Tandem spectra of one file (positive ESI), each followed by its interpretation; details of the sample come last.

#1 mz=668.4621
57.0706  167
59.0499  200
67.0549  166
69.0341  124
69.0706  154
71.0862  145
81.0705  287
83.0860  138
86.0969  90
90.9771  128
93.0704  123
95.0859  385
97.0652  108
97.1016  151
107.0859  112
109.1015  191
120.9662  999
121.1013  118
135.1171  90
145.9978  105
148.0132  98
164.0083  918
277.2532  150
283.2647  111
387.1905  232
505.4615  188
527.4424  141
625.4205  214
The ion is C35H68NNaO7P+. Class: Glycerophospholipids. Retention 4006 s.
Assigned peaks: m/z 57.0706 C4H9+; m/z 59.0499 C3H7O+; m/z 67.0549 C5H7+; m/z 69.0341 C4H5O+; m/z 69.0706 C5H9+; m/z 71.0862 C5H11+; m/z 81.0705 C6H9+; m/z 83.0860 C6H11+; m/z 86.0969 C5H12N+; m/z 93.0704 C7H9+; m/z 95.0859 C7H11+; m/z 97.0652 C6H9O+; m/z 97.1016 C7H13+; m/z 107.0859 C8H11+; m/z 109.1015 C8H13+; m/z 121.1013 C9H13+; m/z 135.1171 C10H15+; m/z 145.9978 C2H6NNaO3P+; m/z 148.0132 C2H8NNaO3P+; m/z 164.0083 C2H8NNaO4P+; m/z 277.2532 C19H33O+; m/z 283.2647 C18H35O2+; m/z 387.1905 C17H33NaO6P+; m/z 625.4205 C33H63NaO7P+ loss of C2H5N

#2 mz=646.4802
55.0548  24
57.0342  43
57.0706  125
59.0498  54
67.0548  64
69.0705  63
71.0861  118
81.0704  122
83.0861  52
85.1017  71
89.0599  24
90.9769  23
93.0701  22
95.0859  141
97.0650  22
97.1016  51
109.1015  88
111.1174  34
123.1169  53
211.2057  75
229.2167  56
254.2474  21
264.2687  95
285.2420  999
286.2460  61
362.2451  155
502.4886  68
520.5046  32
Tentative composition C35H69NO7P+. Retention 4009 s.

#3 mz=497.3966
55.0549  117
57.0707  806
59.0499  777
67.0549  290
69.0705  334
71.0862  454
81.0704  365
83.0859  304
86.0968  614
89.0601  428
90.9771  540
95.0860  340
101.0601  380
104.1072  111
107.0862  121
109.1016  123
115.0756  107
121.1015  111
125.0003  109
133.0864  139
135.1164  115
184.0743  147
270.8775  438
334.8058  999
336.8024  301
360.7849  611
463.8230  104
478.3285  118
By mass alone: 133.0864 C6H13O3+, 121.1015 C9H13+, 115.0756 C6H11O2+, 109.1016 C8H13+, 107.0862 C8H11+, 104.1072 C5H14NO+, 101.0601 C5H9O2+, 95.0860 C7H11+, 89.0601 C4H9O2+, 86.0968 C5H12N+, 83.0859 C6H11+, 81.0704 C6H9+, 71.0862 C5H11+, 69.0705 C5H9+, 67.0549 C5H7+, 55.0549 C4H7+. Retention 4012 s.

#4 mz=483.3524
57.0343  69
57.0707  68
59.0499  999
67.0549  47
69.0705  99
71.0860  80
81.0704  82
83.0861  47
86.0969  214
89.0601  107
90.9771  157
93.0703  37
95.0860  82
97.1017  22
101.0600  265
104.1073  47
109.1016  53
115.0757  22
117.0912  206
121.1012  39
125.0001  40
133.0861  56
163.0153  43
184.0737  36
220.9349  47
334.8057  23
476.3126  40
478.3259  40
By mass alone: 133.0861 C6H13O3+, 117.0912 C6H13O2+, 109.1016 C8H13+, 101.0600 C5H9O2+, 95.0860 C7H11+, 89.0601 C4H9O2+, 86.0969 C5H12N+, 81.0704 C6H9+, 71.0860 C5H11+, 69.0705 C5H9+. Retention 4021 s.

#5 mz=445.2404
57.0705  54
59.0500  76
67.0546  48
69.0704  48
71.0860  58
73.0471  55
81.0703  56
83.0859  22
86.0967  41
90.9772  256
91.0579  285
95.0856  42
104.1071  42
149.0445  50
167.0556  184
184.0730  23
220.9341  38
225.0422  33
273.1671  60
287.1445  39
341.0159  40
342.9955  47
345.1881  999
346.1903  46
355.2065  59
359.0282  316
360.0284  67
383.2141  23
By mass alone: 81.0703 C6H9+, 71.0860 C5H11+, 57.0705 C4H9+. Retention 4029 s.

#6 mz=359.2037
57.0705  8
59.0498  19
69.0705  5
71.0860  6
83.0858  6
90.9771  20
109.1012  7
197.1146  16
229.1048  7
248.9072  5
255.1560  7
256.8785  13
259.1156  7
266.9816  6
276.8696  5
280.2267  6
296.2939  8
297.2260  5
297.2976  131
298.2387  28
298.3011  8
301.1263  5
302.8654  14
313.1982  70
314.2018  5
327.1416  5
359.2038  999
Mass differences fit CH2O2 to 313.1982. By mass alone: 109.1012 C8H13+, 59.0498 C3H7O+, 57.0705 C4H9+. Retention 4032 s.

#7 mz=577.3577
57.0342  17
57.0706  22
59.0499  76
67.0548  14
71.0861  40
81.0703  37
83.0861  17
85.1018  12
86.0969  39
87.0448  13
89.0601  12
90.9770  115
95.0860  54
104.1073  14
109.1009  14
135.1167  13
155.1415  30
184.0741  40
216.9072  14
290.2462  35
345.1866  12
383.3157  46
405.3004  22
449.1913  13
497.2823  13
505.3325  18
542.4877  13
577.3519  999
By mass alone: 135.1167 C10H15+, 109.1009 C8H13+, 104.1073 C5H14NO+, 95.0860 C7H11+, 89.0601 C4H9O2+, 87.0448 C4H7O2+, 86.0969 C5H12N+, 85.1018 C6H13+, 83.0861 C6H11+, 81.0703 C6H9+, 71.0861 C5H11+, 67.0548 C5H7+, 57.0342 C3H5O+. Retention 4047 s.

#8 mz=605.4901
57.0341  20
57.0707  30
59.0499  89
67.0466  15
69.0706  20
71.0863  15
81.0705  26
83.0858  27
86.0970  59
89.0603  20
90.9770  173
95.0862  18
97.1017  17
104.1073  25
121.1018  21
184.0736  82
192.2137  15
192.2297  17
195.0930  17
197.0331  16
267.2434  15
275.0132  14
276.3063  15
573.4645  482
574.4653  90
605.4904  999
Mass differences fit CH4O to 573.4645. By mass alone: 104.1073 C5H14NO+, 86.0970 C5H12N+, 83.0858 C6H11+, 81.0705 C6H9+, 59.0499 C3H7O+. Retention 4072 s.

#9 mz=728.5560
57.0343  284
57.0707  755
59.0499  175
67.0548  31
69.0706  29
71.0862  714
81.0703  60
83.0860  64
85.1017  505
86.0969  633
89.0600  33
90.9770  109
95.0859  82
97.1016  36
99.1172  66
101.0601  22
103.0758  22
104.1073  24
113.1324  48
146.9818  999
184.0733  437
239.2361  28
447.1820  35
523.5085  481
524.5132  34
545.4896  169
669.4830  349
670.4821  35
Likely the lipid PC O-31:0 (C39H80NO7P, [M+Na]+). Retention 4082 s.
Assigned peaks: m/z 57.0343 C3H5O+; m/z 57.0707 C4H9+; m/z 59.0499 C3H7O+; m/z 71.0862 C5H11+; m/z 81.0703 C6H9+; m/z 83.0860 C6H11+; m/z 85.1017 C6H13+; m/z 86.0969 C5H12N+; m/z 95.0859 C7H11+; m/z 99.1172 C7H15+; m/z 113.1324 C8H17+; m/z 146.9818 C2H5NaO4P+; m/z 523.5085 C34H67O3+; m/z 669.4830 C36H71NaO7P+ loss of C3H9N

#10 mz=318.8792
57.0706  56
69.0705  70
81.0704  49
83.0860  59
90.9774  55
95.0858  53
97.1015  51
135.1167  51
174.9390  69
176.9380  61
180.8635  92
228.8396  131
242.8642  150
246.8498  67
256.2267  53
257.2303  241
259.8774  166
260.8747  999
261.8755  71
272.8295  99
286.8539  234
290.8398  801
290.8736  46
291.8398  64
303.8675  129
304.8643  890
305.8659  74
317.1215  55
Likely inorganic or metal-containing ion. Retention 4087 s.

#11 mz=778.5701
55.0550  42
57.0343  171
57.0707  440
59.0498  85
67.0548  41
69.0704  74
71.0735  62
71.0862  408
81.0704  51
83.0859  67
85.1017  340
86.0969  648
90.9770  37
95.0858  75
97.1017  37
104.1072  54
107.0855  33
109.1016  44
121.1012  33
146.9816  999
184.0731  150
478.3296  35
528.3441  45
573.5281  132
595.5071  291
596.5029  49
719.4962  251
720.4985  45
Tentative composition C43H82NNaO7P+. Retention 4087 s.
Assigned peaks: m/z 55.0550 C4H7+; m/z 57.0343 C3H5O+; m/z 57.0707 C4H9+; m/z 59.0498 C3H7O+; m/z 67.0548 C5H7+; m/z 69.0704 C5H9+; m/z 71.0862 C5H11+; m/z 81.0704 C6H9+; m/z 83.0859 C6H11+; m/z 85.1017 C6H13+; m/z 86.0969 C5H12N+; m/z 95.0858 C7H11+; m/z 104.1072 C5H14NO+; m/z 109.1016 C8H13+; m/z 146.9816 C2H5NaO4P+; m/z 528.3441 C26H52NNaO6P+; m/z 573.5281 C41H67N+•

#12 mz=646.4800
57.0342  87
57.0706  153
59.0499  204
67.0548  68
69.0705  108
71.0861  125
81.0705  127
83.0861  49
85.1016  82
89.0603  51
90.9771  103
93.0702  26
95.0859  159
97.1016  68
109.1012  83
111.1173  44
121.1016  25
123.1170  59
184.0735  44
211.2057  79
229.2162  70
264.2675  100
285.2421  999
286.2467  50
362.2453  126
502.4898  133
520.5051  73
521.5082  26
Tentative composition C35H69NO7P+. Retention 4096 s.
Assigned peaks: m/z 57.0342 C3H5O+; m/z 57.0706 C4H9+; m/z 59.0499 C3H7O+; m/z 67.0548 C5H7+; m/z 69.0705 C5H9+; m/z 71.0861 C5H11+; m/z 81.0705 C6H9+; m/z 83.0861 C6H11+; m/z 85.1016 C6H13+; m/z 95.0859 C7H11+; m/z 97.1016 C7H13+; m/z 109.1012 C8H13+; m/z 111.1173 C8H15+; m/z 123.1170 C9H15+; m/z 184.0735 C5H15NO4P+; m/z 211.2057 C14H27O+; m/z 229.2162 C14H29O2+; m/z 362.2453 C18H37NO4P+

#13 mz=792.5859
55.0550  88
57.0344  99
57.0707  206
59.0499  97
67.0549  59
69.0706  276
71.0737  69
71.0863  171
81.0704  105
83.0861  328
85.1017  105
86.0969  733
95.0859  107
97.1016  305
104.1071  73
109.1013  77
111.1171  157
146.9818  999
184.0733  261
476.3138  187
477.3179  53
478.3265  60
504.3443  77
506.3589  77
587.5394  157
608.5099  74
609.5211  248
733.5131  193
Mass differences fit C3H9N to 733.5131. By mass alone: 111.1171 C8H15+, 109.1013 C8H13+, 104.1071 C5H14NO+, 97.1016 C7H13+, 95.0859 C7H11+, 86.0969 C5H12N+, 85.1017 C6H13+, 83.0861 C6H11+, 81.0704 C6H9+, 69.0706 C5H9+, 67.0549 C5H7+. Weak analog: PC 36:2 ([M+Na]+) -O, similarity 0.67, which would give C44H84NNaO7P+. Retention 4136 s.

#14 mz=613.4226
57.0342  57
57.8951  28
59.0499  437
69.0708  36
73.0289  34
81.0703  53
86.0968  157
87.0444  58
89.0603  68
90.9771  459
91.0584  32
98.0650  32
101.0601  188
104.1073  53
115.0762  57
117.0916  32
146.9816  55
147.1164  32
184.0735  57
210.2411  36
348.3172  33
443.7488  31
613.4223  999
By mass alone: 117.0916 C6H13O2+, 115.0762 C6H11O2+, 104.1073 C5H14NO+, 101.0601 C5H9O2+, 89.0603 C4H9O2+, 87.0444 C4H7O2+, 86.0968 C5H12N+, 81.0703 C6H9+, 73.0289 C3H5O2+, 57.0342 C3H5O+. Retention 4139 s.

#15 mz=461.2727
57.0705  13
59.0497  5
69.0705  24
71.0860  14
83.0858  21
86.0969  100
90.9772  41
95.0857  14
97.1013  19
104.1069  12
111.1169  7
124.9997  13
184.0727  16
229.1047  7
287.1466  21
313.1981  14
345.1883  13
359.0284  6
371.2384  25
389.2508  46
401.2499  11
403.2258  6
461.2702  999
By mass alone: 111.1169 C8H15+, 104.1069 C5H14NO+, 97.1013 C7H13+, 95.0857 C7H11+, 86.0969 C5H12N+, 83.0858 C6H11+, 71.0860 C5H11+, 69.0705 C5H9+, 59.0497 C3H7O+, 57.0705 C4H9+. Retention 4140 s.

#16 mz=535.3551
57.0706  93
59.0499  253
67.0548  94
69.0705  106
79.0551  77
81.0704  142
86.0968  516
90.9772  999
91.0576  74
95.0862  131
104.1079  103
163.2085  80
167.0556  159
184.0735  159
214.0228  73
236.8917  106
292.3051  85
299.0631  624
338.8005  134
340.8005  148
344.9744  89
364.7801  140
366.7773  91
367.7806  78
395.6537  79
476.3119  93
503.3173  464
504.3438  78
By mass alone: 95.0862 C7H11+, 86.0968 C5H12N+, 81.0704 C6H9+, 69.0705 C5H9+, 67.0548 C5H7+, 59.0499 C3H7O+, 57.0706 C4H9+. Retention 4147 s.

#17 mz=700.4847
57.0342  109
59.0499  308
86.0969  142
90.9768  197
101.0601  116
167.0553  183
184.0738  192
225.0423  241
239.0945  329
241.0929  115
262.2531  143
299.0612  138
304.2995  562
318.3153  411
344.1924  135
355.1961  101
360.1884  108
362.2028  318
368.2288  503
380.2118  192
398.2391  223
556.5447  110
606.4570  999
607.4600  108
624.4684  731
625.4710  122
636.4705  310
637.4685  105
Mass differences fit CH2O2 + H2O to 636.4705. By mass alone: 101.0601 C5H9O2+, 86.0969 C5H12N+, 57.0342 C3H5O+. Retention 4156 s.

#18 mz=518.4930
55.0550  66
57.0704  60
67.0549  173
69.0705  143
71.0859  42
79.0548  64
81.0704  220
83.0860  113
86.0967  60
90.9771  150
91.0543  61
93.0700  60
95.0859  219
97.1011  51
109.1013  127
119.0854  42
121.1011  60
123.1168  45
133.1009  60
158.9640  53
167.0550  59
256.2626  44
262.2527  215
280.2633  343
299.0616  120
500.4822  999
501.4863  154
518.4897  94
The ion is C34H64NO2+. Retention 4175 s.
Assigned peaks: m/z 55.0550 C4H7+; m/z 57.0704 C4H9+; m/z 67.0549 C5H7+; m/z 69.0705 C5H9+; m/z 71.0859 C5H11+; m/z 79.0548 C6H7+; m/z 81.0704 C6H9+; m/z 83.0860 C6H11+; m/z 86.0967 C5H12N+; m/z 91.0543 C7H7+; m/z 93.0700 C7H9+; m/z 95.0859 C7H11+; m/z 97.1011 C7H13+; m/z 109.1013 C8H13+; m/z 119.0854 C9H11+; m/z 121.1011 C9H13+; m/z 123.1168 C9H15+; m/z 133.1009 C10H13+; m/z 262.2527 C18H32N+; m/z 280.2633 C18H34NO+; m/z 518.4897 precursor

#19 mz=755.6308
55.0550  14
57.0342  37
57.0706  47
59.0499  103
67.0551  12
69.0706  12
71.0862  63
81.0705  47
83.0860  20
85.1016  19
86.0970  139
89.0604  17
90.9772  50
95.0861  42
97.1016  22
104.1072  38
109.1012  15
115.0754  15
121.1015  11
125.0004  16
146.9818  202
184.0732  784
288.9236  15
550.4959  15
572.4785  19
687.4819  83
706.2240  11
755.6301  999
By mass alone: 95.0861 C7H11+, 86.0970 C5H12N+, 81.0705 C6H9+, 71.0862 C5H11+. Retention 4181 s.

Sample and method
Organism: Bathymodiolus gladius
Mass spectrometer: Q Exactive
Preparation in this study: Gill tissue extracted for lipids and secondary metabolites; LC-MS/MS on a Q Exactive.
Sample metadata: material: gill tissue
Project: Bathymodiolus comp
Tags: metabolomics
